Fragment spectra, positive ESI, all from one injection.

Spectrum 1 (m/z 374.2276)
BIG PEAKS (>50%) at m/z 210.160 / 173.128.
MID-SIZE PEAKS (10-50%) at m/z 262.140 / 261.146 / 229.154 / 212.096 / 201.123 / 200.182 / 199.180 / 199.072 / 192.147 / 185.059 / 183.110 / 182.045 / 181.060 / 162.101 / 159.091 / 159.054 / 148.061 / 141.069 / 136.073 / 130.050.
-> By mass alone: 130.050 C5H8NO3+. Formula candidates: C17H32N3O6+ (92% of fragment height). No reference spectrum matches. Eluted at 1.7 min.

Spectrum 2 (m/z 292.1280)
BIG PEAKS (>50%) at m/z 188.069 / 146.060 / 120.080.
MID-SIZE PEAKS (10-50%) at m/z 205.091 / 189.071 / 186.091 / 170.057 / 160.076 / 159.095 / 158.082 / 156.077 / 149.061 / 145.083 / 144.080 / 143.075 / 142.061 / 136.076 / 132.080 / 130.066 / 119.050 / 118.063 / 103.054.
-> Best ion formula, uncertain: C14H18N3O4+. Eluted at 1.8 min.
Candidates, with the chance of each: NC(CO)C(=O)NC(Cc1c[nH]c2ccccc12)C(=O)O as [M+H]+, p=0.23; 2-(ethenoxycarbonylamino)-3-(1H-indol-3-yl)propanoic acid, C=COC(=O)NC(Cc1c[nH]c2ccccc12)C(=O)O as [M+NH4]+, p=0.03; something else, p=0.74
Assigned peaks: 188.069 C11H10NO2+; 186.091 C12H12NO+; 170.057 C8H10O4+•; 160.076 C10H10NO+; 158.082 C10H10N2+•; 156.077 C6H10N3O2+; 146.060 C9H8NO+; 144.080 C10H10N+; 142.061 C5H8N3O2+; 136.076 C8H10NO+; 132.080 C9H10N+; 120.080 C8H10N+; 119.050 C8H7O+; 103.054 C8H7+

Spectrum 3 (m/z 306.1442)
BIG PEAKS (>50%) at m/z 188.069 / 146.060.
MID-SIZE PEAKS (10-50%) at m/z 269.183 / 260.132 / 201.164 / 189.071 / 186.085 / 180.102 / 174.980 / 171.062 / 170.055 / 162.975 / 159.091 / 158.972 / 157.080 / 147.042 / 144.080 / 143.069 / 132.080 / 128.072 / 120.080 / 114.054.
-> Best ion formula, uncertain: C15H20N3O4+. Class: Carboxylic acids and derivatives. Eluted at 1.9 min.
Candidates, with the chance of each: Thr-Trp, CC(O)C(N)C(=O)NC(Cc1c[nH]c2ccccc12)C(=O)O as [M+H]+, p=0.16; 3-(1H-indol-3-yl)-2-(4-oxobutanoylamino)propanoic acid, O=CCCC(=O)NC(Cc1c[nH]c2ccccc12)C(=O)O as [M+NH4]+, p=0.04; NC(Cc1c[nH]c2ccccc12)C(=O)NC(CCO)C(=O)O as [M+H]+, p=0.03; something else, p=0.77
Assigned peaks: 188.069 C11H10NO2+; 180.102 C10H14NO2+; 170.055 C6H8N3O3+; 159.091 C10H11N2+; 147.042 C7H5N3O+•; 146.060 C9H8NO+; 144.080 C10H10N+; 132.080 C9H10N+; 120.080 C8H10N+; 114.054 C5H8NO2+

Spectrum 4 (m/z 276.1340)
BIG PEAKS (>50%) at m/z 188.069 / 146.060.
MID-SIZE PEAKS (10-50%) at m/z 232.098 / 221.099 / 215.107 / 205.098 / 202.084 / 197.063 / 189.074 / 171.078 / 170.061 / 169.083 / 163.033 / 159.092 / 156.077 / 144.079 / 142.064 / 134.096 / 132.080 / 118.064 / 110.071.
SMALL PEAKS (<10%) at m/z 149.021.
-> Tentatively Alanyl-tryptophan, CC(N)C(=O)NC(Cc1c[nH]c2ccccc12)C(=O)O or a related isomer (C14H17N3O3, [M+H]+). Class: Carboxylic acids and derivatives. Eluted at 2.0 min.
Candidates for C14H17N3O3 [M+H]+, with the chance of each: Alanyl-tryptophan, CC(N)C(=O)NC(Cc1c[nH]c2ccccc12)C(=O)O, p=0.67; 2-(3-aminopropanoylamino)-3-(1H-indol-3-yl)propanoic acid, NCCC(=O)NC(Cc1c[nH]c2ccccc12)C(=O)O (in silico), p=0.03; something else, p=0.30
Assigned peaks: 188.069 C11H10NO2+; 171.078 C10H9N3+•; 170.061 C11H8NO+; 169.083 C7H11N3O2+•; 159.092 C10H11N2+; 156.077 C6H10N3O2+; 146.060 C9H8NO+; 144.079 C10H10N+; 142.064 C10H8N+; 134.096 C9H12N+; 132.080 C9H10N+; 118.064 C8H8N+; 110.071 C5H8N3+

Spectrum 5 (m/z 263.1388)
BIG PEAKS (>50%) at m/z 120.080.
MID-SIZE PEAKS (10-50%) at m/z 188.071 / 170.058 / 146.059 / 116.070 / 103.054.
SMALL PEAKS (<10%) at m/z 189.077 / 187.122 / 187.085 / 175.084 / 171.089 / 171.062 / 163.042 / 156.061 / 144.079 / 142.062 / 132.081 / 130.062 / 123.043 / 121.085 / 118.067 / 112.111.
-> Best ion formula, uncertain: C14H19N2O3+. Class: Carboxylic acids and derivatives. Eluted at 2.0 min.
Assigned peaks: 188.071 C11H10NO2+; 187.122 C12H15N2+; 187.085 C11H11N2O+; 146.059 C9H8NO+; 144.079 C10H10N+; 132.081 C9H10N+; 123.043 C7H7O2+; 120.080 C8H10N+; 116.070 C5H10NO2+; 112.111 C7H14N+; 103.054 C8H7+

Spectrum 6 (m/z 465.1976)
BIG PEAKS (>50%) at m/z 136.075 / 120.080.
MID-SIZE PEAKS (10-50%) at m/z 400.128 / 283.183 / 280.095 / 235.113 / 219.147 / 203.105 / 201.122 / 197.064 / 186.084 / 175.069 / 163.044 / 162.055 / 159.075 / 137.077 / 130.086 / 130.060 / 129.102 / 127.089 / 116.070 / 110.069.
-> By mass alone: 159.075 C6H11N2O3+, 120.080 C8H10N+, 116.070 C5H10NO2+. Possible markers: 120.080 (phenylalanine immonium). No formula scored well. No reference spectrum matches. Eluted at 2.0 min.

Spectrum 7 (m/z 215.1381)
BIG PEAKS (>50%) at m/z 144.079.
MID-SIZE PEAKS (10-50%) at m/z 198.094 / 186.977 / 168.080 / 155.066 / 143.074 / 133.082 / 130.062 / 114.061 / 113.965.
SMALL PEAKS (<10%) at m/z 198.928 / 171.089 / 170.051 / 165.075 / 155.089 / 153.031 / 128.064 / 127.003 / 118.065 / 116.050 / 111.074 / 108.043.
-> No formula scored well. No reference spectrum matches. Eluted at 2.1 min.

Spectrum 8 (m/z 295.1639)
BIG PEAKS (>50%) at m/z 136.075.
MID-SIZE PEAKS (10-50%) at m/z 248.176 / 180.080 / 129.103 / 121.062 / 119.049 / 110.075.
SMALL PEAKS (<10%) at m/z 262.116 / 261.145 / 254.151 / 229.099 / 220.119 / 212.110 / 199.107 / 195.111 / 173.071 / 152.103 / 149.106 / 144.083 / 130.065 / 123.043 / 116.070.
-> Best ion formula, uncertain: C15H23N2O4+. Eluted at 2.2 min.
Assigned peaks: 199.107 C9H15N2O3+; 195.111 C10H15N2O2+; 180.080 C13H10N+; 149.106 C9H13N2+; 136.075 C8H10NO+; 130.065 C9H8N+; 129.103 C6H13N2O+; 123.043 C7H7O2+; 119.049 C8H7O+; 116.070 C5H10NO2+

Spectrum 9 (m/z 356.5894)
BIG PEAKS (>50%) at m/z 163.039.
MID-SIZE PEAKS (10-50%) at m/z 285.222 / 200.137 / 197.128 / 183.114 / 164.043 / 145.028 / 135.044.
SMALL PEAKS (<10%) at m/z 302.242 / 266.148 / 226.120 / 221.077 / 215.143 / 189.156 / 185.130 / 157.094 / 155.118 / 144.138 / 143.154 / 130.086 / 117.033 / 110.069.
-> By mass alone: 155.118 C8H15N2O+, 144.138 C8H18NO+, 143.154 C8H19N2+, 130.086 C6H12NO2+. No formula scored well. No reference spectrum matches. Eluted at 2.2 min.

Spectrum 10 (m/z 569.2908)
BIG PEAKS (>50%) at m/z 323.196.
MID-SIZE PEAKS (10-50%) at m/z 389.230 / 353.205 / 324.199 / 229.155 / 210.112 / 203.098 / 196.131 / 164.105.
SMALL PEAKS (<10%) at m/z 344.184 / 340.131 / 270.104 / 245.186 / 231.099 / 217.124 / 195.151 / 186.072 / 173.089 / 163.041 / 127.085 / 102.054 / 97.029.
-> By mass alone: 102.054 C4H8NO2+, 97.029 C5H5O2+. No formula scored well. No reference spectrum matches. Eluted at 2.2 min.

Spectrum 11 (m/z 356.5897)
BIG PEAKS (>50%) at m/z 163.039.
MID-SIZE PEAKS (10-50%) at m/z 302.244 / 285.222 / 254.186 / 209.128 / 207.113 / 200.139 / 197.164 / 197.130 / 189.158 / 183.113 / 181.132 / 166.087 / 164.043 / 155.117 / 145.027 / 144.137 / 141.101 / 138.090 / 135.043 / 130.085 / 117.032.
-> No formula scored well. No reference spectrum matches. Eluted at 2.2 min.

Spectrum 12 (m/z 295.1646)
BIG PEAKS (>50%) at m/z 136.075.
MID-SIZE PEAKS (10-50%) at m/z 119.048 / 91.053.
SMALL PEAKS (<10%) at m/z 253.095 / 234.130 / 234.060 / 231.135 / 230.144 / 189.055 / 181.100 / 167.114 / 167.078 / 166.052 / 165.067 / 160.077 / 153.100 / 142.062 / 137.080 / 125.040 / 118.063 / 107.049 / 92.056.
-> Likely H-Tyr-Leu-OH, CC(C)CC(NC(=O)C(N)Cc1ccc(O)cc1)C(=O)O or a close isomer (C15H22N2O4, [M+H]+). Class: Carboxylic acids and derivatives. Eluted at 2.3 min.
Candidates for C15H22N2O4 [M+H]+, with the chance of each: H-Tyr-Leu-OH, CC(C)CC(NC(=O)C(N)Cc1ccc(O)cc1)C(=O)O, p=0.07; H-Tyr-Ile-OH, CCC(C)C(NC(=O)C(N)Cc1ccc(O)cc1)C(=O)O, p=0.04; something else, p=0.89
Assigned peaks: 181.100 C14H13+; 136.075 C8H10NO+; 119.048 C8H7O+; 107.049 C7H7O+; 91.053 C7H7+

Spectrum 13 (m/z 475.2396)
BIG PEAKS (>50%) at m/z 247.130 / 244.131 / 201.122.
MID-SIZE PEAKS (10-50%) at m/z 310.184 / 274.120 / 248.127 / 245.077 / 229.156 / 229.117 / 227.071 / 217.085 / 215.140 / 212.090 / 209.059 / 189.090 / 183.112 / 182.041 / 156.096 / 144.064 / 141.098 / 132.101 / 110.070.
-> No formula scored well. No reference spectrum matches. Eluted at 2.3 min.

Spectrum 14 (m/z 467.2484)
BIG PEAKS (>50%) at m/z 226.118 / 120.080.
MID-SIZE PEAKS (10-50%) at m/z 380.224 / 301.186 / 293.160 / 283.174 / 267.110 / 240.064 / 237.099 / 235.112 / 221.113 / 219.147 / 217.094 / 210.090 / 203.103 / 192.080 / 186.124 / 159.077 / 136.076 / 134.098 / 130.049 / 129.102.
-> By mass alone: 136.076 C8H10NO+, 130.049 C5H8NO3+, 129.102 C6H13N2O+, 120.080 C8H10N+. Possible markers: 136.076 (tyrosine immonium), 120.080 (phenylalanine immonium). No formula scored well. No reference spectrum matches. Eluted at 2.3 min.

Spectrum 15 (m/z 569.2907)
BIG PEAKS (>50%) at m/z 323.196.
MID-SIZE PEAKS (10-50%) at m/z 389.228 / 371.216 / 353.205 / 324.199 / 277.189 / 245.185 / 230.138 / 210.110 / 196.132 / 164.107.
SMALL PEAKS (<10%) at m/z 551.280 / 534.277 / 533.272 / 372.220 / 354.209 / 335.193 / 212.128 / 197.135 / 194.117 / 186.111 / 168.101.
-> Losses from the precursor: C6H12O6 to 389.228, C12H20O10 to 245.185. No formula scored well. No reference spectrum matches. Eluted at 2.3 min.

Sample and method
The study covers: Homo sapiens, Rattus norvegicus
Acquired on: maXis
Preparation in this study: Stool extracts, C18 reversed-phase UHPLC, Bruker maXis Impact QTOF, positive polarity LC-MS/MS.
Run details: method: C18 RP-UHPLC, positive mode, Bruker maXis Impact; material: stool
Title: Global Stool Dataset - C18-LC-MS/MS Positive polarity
Tags: Stool
